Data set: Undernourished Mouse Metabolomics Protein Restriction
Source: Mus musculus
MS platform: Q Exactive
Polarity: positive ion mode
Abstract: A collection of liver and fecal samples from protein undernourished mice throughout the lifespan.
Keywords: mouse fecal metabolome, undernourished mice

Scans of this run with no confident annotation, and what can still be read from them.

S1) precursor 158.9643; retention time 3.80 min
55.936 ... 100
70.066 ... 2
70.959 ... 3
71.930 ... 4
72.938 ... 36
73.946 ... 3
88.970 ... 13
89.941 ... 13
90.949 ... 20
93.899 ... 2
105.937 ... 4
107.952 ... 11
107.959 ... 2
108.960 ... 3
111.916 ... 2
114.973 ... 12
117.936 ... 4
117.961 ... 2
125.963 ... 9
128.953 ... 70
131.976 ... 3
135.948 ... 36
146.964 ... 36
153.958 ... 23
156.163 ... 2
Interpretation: Likely inorganic or metal-containing ion.

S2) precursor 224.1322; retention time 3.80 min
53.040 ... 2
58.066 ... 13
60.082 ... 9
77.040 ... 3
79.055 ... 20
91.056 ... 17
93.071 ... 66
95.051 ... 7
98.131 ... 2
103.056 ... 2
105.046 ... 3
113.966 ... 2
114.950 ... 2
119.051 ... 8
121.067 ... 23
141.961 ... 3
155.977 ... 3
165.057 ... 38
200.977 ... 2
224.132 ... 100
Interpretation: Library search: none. Formula: undetermined. Precursor loses C3H9N to 165.057. Low-mass fragments fit 60.082 C3H10N+, 58.066 C3H8N+.

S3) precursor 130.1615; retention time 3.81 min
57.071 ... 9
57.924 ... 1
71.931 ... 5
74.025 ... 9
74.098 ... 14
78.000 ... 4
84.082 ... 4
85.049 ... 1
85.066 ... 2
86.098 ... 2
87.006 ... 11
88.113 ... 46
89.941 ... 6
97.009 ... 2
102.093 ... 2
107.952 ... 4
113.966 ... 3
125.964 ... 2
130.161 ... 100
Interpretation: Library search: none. Formula: undetermined. Precursor loses C3H6 to 88.113, C4H8 to 74.098. Low-mass fragments fit 88.113 C5H14N+, 74.098 C4H12N+, 57.071 C4H9+.

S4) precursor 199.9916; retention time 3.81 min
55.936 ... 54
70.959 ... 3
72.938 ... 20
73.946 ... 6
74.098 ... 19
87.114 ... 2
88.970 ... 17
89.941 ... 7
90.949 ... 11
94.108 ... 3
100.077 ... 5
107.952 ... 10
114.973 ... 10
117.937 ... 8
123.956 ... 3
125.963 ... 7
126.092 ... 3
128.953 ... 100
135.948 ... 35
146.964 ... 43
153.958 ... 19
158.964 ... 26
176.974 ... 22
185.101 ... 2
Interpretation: Likely inorganic or metal-containing ion.

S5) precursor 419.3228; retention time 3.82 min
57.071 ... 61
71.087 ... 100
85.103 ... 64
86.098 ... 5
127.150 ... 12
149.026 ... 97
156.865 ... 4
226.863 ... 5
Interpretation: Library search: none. Formula: undetermined. Low-mass fragments fit 127.150 C9H19+, 86.098 C5H12N+, 85.103 C6H13+, 71.087 C5H11+, 57.071 C4H9+.

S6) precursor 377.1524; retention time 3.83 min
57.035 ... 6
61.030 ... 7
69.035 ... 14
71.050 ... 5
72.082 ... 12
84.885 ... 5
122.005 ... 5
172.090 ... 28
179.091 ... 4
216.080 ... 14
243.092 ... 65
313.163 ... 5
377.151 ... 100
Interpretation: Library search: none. Candidate ion formulas, none certain: C19H25N2O4S+ (89% of fragment height). Low-mass fragments fit 72.082 C4H10N+, 61.030 C2H5O2+, 57.035 C3H5O+.

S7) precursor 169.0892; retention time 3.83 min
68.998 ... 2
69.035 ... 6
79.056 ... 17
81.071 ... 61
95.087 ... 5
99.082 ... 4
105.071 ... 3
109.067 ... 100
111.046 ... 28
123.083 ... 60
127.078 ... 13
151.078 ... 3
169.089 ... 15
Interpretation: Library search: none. Formula: undetermined. Precursor loses C2H2O to 127.078, CH2O2 to 123.083. Low-mass fragments fit 111.046 C6H7O2+, 95.087 C7H11+, 81.071 C6H9+, 79.056 C6H7+.

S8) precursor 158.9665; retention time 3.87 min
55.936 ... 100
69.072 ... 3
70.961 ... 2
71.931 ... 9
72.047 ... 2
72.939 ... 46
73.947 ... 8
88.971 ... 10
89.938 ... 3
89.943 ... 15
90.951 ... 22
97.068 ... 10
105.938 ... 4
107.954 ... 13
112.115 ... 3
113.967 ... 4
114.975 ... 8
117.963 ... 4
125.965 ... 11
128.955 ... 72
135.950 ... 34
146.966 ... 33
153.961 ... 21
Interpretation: Likely inorganic or metal-containing ion.

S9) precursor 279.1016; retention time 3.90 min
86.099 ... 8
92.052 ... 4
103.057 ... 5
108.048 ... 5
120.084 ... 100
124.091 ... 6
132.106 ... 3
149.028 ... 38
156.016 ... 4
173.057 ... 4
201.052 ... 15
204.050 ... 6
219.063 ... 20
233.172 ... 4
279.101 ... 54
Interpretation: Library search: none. Candidate ion formulas, none certain: C10H19N2O5S+ (53% of fragment height).

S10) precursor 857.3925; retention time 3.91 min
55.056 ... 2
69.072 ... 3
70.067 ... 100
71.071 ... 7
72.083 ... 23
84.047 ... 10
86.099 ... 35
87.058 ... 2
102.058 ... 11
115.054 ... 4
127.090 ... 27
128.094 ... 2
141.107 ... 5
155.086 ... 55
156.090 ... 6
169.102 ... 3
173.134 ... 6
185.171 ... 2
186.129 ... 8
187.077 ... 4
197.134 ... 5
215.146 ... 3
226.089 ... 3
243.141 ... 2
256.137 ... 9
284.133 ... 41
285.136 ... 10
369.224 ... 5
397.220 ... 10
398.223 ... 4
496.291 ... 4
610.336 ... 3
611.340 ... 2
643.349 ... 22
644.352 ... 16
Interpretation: Tentative composition C36H57N8O16+. This ion alone may not settle the call. Much of the strong signal is not assigned to this ion.

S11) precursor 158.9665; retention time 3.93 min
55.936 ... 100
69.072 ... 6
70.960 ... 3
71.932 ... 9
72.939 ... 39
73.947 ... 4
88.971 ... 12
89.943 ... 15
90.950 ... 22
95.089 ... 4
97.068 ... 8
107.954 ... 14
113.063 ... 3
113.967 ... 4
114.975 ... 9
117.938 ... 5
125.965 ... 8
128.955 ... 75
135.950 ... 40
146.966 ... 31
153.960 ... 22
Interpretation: Likely inorganic or metal-containing ion.

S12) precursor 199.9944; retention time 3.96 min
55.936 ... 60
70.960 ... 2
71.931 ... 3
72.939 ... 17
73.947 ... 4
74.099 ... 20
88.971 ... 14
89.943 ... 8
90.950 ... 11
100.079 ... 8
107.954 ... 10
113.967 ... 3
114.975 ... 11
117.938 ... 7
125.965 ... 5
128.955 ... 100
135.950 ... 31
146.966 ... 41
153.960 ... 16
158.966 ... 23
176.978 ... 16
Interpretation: Likely inorganic or metal-containing ion.

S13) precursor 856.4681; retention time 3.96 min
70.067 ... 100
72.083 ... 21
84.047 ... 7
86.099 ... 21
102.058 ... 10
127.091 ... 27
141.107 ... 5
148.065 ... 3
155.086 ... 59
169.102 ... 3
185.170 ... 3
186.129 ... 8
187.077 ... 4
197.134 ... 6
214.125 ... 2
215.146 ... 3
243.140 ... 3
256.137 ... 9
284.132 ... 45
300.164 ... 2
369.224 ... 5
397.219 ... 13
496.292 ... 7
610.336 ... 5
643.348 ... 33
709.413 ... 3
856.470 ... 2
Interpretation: Tentative composition C38H66N9O11S+. This ion alone may not settle the call. Much of the strong signal is not assigned to this ion.

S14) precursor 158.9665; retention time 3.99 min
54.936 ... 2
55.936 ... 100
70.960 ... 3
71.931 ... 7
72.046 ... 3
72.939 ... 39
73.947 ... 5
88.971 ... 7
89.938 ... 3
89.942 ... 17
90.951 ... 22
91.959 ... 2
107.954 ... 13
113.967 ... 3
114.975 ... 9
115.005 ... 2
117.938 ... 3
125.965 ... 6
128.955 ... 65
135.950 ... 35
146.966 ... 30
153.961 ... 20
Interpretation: Likely inorganic or metal-containing ion.

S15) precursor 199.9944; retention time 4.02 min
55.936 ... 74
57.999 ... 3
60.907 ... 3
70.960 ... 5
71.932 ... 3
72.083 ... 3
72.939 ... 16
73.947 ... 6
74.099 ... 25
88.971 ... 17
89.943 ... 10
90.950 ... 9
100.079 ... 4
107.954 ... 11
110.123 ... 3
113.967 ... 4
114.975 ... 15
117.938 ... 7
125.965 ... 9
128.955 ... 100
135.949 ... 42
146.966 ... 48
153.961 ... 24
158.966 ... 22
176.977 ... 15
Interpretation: Likely inorganic or metal-containing ion.

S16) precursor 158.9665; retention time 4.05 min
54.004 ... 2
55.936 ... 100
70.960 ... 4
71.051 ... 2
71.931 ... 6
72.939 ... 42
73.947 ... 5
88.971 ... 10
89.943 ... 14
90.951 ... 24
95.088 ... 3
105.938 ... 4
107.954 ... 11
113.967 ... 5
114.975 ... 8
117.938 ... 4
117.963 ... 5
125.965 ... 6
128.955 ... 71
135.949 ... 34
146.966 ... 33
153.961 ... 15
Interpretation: Likely inorganic or metal-containing ion.
